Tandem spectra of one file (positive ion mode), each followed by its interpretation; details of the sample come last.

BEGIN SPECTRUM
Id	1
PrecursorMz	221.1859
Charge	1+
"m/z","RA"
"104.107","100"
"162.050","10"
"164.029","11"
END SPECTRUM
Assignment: Low-mass fragments fit 104.107 C5H14NO+. Possible markers: 104.107 (choline). Formula candidates: C10H25N2O3+ (39% of fragment height). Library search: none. Eluted at 17 s.

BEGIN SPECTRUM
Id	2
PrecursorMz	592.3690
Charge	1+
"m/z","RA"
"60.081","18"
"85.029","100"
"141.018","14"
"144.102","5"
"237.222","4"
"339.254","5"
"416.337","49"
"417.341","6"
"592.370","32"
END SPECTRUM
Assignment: C29H54NO11+; most likely C29H53NO11 as [M+H]+. No structure assigned. Class: Fatty Acyls. (p = 0.84). Eluted at 270 s.
Candidates for C29H53NO11 [M+H]+, with the chance of each: C[N+](C)(C)CC(CC(=O)[O-])OC(=O)CCCCCCCCCCCCCCCOC1OC(C(=O)O)C(O)C(O)C1O (in silico), p=17%; other, p=83%
Assigned peaks: 592.370: C29H54NO11+ (precursor); 416.337: C23H46NO5+; 339.254: C20H35O4+; 237.222: C16H29O+; 144.102: C7H14NO2+; 141.018: C6H5O4+; 85.029: C4H5O2+; 60.081: C3H10N+

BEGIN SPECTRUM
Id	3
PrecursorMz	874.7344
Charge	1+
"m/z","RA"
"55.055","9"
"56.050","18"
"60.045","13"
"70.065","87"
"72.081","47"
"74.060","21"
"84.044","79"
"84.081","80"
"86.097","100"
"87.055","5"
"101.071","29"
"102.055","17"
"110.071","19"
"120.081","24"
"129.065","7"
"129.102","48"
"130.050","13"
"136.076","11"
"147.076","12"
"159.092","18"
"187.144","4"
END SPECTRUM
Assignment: Low-mass fragments fit 159.092 C10H11N2+, 147.076 C5H11N2O3+, 136.076 C8H10NO+, 130.050 C5H8NO3+, 129.102 C6H13N2O+, 129.065 C5H9N2O2+, 120.081 C8H10N+, 110.071 C5H8N3+, 102.055 C4H8NO2+, 101.071 C4H9N2O+, 86.097 C5H12N+, 84.081 C5H10N+, 84.044 C4H6NO+, 74.060 C3H8NO+, 72.081 C4H10N+, 70.065 C4H8N+, 60.045 C2H6NO+, 56.050 C3H6N+, 55.055 C4H7+. Possible markers: 159.092 (tryptophan immonium), 120.081 (phenylalanine immonium), 110.071 (histidine immonium). No confident formula. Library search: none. Eluted at 326 s.

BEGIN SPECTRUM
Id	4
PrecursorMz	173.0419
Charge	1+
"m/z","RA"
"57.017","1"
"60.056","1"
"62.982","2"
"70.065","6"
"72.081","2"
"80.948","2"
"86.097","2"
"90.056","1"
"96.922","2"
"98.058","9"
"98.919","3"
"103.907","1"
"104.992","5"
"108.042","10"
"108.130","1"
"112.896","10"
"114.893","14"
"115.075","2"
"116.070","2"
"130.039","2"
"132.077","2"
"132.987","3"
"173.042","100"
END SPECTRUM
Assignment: No confident formula. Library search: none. Eluted at 16 s.

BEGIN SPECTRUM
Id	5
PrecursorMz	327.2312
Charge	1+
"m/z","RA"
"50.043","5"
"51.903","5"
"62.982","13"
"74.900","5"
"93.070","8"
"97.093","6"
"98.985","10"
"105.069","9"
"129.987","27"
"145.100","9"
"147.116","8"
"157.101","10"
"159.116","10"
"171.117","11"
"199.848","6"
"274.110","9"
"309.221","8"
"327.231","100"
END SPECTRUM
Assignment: Tentative composition C22H31O2+. Eluted at 346 s.

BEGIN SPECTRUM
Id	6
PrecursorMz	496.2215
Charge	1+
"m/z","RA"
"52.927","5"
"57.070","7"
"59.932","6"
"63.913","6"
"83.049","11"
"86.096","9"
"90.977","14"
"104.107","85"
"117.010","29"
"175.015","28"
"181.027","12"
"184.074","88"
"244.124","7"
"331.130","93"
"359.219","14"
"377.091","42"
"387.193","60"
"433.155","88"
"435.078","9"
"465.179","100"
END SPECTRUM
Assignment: Losses from the precursor: CH5N to 465.179. Low-mass fragments fit 104.107 C5H14NO+, 86.096 C5H12N+, 83.049 C5H7O+, 57.070 C4H9+. Possible markers: 104.107 (choline). No confident formula. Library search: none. Eluted at 336 s.

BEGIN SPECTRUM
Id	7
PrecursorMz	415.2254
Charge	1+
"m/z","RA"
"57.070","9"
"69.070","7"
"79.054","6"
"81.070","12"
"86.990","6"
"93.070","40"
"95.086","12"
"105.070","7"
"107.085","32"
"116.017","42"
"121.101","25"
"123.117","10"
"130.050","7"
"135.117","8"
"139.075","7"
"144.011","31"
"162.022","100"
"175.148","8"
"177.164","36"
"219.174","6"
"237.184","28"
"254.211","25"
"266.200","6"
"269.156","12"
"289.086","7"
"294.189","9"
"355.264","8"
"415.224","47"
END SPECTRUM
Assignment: Tentative composition C20H35N2O5S+. Another ion of the same compound would help confirm this. (p = 0.70). Eluted at 297 s.
Assigned peaks: 415.224: C20H35N2O5S+ (precursor); 294.189: C17H28NOS+; 289.086: C11H17N2O5S+; 254.211: C15H28NO2+; 237.184: C15H25O2+; 219.174: C15H23O+; 177.164: C13H21+; 175.148: C13H19+; 162.022: C5H8NO3S+; 144.011: C5H6NO2S+; 139.075: C8H11O2+; 135.117: C10H15+; 130.050: C5H8NO3+; 123.117: C9H15+; 121.101: C9H13+; 116.017: C4H6NOS+; 107.085: C8H11+; 105.070: C8H9+; 95.086: C7H11+; 93.070: C7H9+; 86.990: C3H3OS+; 81.070: C6H9+; 79.054: C6H7+; 69.070: C5H9+; 57.070: C4H9+

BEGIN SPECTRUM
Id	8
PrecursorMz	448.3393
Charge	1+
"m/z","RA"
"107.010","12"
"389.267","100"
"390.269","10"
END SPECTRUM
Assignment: C25H47NNaO4+; most likely C25H47NO4 as [M+Na]+. No structure assigned. Class: Fatty Acyls. (p = 0.72). Eluted at 412 s.
Assigned peaks: 389.267: C22H38NaO4+ (loss of C3H9N); 107.010: C4H4NaO2+

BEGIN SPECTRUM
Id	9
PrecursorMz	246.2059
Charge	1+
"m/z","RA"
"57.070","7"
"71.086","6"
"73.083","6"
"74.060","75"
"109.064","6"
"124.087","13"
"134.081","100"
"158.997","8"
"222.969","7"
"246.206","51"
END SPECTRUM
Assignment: C13H28NO3+; most likely C13H27NO3 as [M+H]+. No structure assigned. Class: Carboxylic acids and derivatives. (p = 0.89). Eluted at 244 s.
Assigned peaks: 246.206: C13H28NO3+ (precursor); 134.081: C5H12NO3+; 109.064: C7H9O+; 74.060: C3H8NO+; 71.086: C5H11+; 57.070: C4H9+

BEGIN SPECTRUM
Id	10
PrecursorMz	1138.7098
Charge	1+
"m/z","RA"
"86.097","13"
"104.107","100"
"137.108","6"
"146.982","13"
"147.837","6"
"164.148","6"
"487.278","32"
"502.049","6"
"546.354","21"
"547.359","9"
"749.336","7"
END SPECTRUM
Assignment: Low-mass fragments fit 104.107 C5H14NO+, 86.097 C5H12N+. Possible markers: 104.107 (choline). No confident formula. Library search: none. Eluted at 417 s.

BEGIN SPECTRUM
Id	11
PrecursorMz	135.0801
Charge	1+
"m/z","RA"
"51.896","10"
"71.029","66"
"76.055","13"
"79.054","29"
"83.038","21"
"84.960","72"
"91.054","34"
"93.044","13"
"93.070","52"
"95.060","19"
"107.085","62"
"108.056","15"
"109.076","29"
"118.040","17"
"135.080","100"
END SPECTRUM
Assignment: Composition C9H11O+; not identified further. This scan alone may not settle the call. Eluted at 273 s.

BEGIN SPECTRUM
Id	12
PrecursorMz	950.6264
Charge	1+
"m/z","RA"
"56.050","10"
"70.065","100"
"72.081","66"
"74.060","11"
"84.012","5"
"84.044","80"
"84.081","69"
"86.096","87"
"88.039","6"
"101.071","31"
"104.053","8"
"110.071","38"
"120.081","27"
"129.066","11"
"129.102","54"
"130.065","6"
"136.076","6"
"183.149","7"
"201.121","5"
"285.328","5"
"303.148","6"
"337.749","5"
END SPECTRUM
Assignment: Low-mass fragments fit 136.076 C8H10NO+, 130.065 C9H8N+, 129.102 C6H13N2O+, 129.066 C5H9N2O2+, 120.081 C8H10N+, 110.071 C5H8N3+, 101.071 C4H9N2O+, 88.039 C3H6NO2+, 86.096 C5H12N+, 84.081 C5H10N+, 84.044 C4H6NO+, 74.060 C3H8NO+, 72.081 C4H10N+, 70.065 C4H8N+, 56.050 C3H6N+. Possible markers: 120.081 (phenylalanine immonium), 110.071 (histidine immonium), 86.096 (leucine or isoleucine immonium). No confident formula. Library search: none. Eluted at 330 s.

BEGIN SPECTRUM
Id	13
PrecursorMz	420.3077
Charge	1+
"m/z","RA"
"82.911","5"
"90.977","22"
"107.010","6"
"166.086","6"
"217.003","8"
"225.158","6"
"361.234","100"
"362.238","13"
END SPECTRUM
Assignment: C23H43NNaO4+; most likely C23H43NO4 as [M+Na]+. No structure assigned. (p = 0.72). Eluted at 374 s.
Assigned peaks: 361.234: C20H34NaO4+ (loss of C3H9N); 166.086: C9H12NO2+; 107.010: C4H4NaO2+

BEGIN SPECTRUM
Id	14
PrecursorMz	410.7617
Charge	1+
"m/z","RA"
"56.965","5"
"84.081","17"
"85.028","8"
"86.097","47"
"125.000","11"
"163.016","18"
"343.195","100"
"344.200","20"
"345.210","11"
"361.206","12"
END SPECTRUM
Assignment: Low-mass fragments fit 86.097 C5H12N+, 85.028 C4H5O2+, 84.081 C5H10N+. Possible markers: 86.097 (leucine or isoleucine immonium), 84.081 (lysine or pipecolate immonium). No confident formula. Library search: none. Eluted at 378 s.

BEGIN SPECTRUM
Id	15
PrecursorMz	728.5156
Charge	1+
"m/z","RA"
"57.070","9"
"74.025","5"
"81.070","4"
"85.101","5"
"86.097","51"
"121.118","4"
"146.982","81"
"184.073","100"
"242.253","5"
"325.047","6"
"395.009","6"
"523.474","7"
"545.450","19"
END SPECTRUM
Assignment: Tentative composition C38H76NNaO8P+. (p = 0.57). Eluted at 443 s.
Assigned peaks: 523.474: C33H63O4+; 146.982: C2H5NaO4P+; 86.097: C5H12N+; 85.101: C6H13+; 81.070: C6H9+; 57.070: C4H9+

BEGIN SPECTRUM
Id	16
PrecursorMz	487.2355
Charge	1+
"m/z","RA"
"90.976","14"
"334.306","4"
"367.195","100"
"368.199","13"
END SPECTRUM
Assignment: Tentative composition C28H36KN2O3+. Another ion of the same compound would help confirm this. Eluted at 441 s.
